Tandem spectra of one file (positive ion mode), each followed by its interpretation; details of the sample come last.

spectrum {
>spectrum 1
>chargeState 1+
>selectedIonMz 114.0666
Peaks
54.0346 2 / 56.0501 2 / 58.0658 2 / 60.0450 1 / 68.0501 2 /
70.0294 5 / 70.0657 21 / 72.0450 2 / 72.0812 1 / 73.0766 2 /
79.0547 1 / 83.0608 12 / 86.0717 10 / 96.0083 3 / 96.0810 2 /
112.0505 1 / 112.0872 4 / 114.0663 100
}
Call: Ion formula C4H8N3O+; adduct and structure open. Retention time: 5.4 min.

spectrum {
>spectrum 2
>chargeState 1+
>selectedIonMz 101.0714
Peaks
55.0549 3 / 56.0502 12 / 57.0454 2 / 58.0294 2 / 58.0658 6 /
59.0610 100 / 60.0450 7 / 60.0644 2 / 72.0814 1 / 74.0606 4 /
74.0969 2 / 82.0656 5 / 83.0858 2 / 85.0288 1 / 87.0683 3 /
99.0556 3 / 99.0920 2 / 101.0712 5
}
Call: Likely formula C4H8N2O ([M+H]+, ion C4H9N2O+). Retention time: 5.4 min.
Fragment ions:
  56.0502 C3H6N+ loss of CH3NO
  58.0658 C3H8N+ loss of HNCO
  59.0610 C2H7N2+ loss of C2H2O
  60.0450 C2H6NO+ loss of C2H3N
  101.0712 C4H9N2O+ (precursor)

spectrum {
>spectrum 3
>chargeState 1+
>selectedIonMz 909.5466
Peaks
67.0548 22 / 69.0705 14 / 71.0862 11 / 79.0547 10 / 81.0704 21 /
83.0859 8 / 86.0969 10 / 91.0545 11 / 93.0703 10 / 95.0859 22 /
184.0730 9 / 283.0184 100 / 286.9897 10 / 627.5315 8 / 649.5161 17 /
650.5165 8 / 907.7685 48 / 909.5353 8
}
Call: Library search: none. No confident formula. By mass alone: 95.0859 C7H11+, 93.0703 C7H9+, 91.0545 C7H7+, 86.0969 C5H12N+, 83.0859 C6H11+, 81.0704 C6H9+, 79.0547 C6H7+, 71.0862 C5H11+, 69.0705 C5H9+, 67.0548 C5H7+. Retention time: 5.5 min.

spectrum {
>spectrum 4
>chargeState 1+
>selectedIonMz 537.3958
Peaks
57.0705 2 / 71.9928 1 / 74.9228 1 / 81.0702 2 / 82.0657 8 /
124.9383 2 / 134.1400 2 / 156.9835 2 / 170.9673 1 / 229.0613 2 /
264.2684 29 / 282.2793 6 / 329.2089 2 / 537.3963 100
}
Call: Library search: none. No confident formula. By mass alone: 82.0657 C5H8N+, 81.0702 C6H9+, 57.0705 C4H9+. Retention time: 5.4 min.

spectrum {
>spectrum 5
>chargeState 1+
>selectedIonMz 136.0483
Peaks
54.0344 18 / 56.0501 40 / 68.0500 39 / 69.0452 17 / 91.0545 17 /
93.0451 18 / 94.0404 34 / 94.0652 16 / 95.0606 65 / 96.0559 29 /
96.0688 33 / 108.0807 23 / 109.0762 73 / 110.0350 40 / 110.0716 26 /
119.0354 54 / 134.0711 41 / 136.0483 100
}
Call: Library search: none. No confident formula. By mass alone: 96.0559 C4H6N3+, 94.0404 C4H4N3+, 69.0452 C3H5N2+, 68.0500 C4H6N+, 56.0501 C3H6N+, 54.0344 C3H4N+. Retention time: 5.4 min.

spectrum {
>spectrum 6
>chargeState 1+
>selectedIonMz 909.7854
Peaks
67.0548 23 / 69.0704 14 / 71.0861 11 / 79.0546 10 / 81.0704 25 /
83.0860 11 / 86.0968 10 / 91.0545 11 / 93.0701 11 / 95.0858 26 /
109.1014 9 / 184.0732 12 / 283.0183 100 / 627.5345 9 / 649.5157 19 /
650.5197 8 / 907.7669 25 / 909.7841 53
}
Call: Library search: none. No confident formula. By mass alone: 109.1014 C8H13+, 95.0858 C7H11+, 93.0701 C7H9+, 91.0545 C7H7+, 86.0968 C5H12N+, 83.0860 C6H11+, 81.0704 C6H9+, 79.0546 C6H7+, 71.0861 C5H11+, 69.0704 C5H9+, 67.0548 C5H7+. Retention time: 5.4 min.

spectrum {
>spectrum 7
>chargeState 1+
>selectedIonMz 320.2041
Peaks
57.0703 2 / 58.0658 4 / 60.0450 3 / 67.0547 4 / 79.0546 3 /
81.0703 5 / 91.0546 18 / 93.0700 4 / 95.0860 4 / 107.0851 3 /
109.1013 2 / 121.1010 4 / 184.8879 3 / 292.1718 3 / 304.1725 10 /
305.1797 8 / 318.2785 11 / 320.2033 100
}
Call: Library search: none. No confident formula. By mass alone: 121.1010 C9H13+, 109.1013 C8H13+, 107.0851 C8H11+, 95.0860 C7H11+, 93.0700 C7H9+, 91.0546 C7H7+, 81.0703 C6H9+, 79.0546 C6H7+, 67.0547 C5H7+, 60.0450 C2H6NO+, 58.0658 C3H8N+, 57.0703 C4H9+. Commonly read as 91.0546 (benzyl or tropylium), though other structures fit. Retention time: 5.4 min.

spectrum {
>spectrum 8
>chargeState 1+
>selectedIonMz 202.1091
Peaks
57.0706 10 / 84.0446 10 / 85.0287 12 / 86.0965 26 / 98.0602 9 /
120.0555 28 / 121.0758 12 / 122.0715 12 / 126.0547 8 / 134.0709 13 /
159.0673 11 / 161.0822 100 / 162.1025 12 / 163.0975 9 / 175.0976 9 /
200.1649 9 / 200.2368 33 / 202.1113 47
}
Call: Ion formula probably C10H12N5+. A better scan would help confirm this. Retention time: 5.4 min.
Fragment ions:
  57.0706 C4H9+
  120.0555 C6H6N3+ loss of C4H6N2
  121.0758 C7H9N2+ loss of C3H3N3
  122.0715 C6H8N3+ loss of C4H4N2
  134.0709 C7H8N3+ loss of C3H4N2
  159.0673 C8H7N4+ loss of C2H5N
  161.0822 C8H9N4+ loss of C2H3N
  162.1025 C9H12N3+ loss of CN2
  163.0975 C8H11N4+ loss of C2HN
  175.0976 C9H11N4+ loss of HCN
  202.1113 C10H12N5+ (precursor)

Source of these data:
Mass spectrometer: Q Exactive Plus
This injection: method: C8 reverse phase, positive mode ddMS2, Q Exactive Plus; run type: pooled QC
Title: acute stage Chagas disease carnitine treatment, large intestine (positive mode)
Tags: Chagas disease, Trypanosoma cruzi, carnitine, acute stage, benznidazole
